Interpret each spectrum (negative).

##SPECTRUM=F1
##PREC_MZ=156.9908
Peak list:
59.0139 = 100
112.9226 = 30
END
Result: Mass differences fit H3PO4 to 59.0139. Fragments with one fitting formula: 59.0139 C2H3O2-. The spectrum may be mixed. Eluted at 4.9 min. CE 77.

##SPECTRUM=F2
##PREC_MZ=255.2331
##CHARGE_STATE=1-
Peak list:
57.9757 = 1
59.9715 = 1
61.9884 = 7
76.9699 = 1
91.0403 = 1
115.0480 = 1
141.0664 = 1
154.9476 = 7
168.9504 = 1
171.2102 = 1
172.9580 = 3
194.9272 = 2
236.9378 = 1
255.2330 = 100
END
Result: Ion formula C16H31O2-; adduct and structure open. Eluted at 4.9 min. CE 77.

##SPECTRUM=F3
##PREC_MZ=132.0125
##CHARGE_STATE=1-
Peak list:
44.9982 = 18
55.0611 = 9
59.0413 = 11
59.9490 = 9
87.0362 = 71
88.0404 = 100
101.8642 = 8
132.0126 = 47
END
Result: Ion formula C4H6NO2S-; adduct and structure open. A better scan would help confirm this. (p = 0.92). Eluted at 4.9 min. CE 77.

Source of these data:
Organism or sample type: Mus musculus
Instrument: Thermo orbitrap exploris 240
Study design: Differentiated mouse brown adipocytes, control (empty vector) and MBC knockout, were traced with 13C-labelled branched-chain amino acids (Leu, Ile, Val) to follow carbon flux. Cells were collected at 2, 6 and 24 h after switching to the tracer medium, with unlabeled control cells.
Preparation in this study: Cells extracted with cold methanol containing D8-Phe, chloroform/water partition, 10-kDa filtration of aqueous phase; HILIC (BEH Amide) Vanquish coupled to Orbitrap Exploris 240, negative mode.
Material: differentiated brown adipocytes
Time: 6 h
Treatment: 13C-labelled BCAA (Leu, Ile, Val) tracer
Genotype: MBC knockout
Study: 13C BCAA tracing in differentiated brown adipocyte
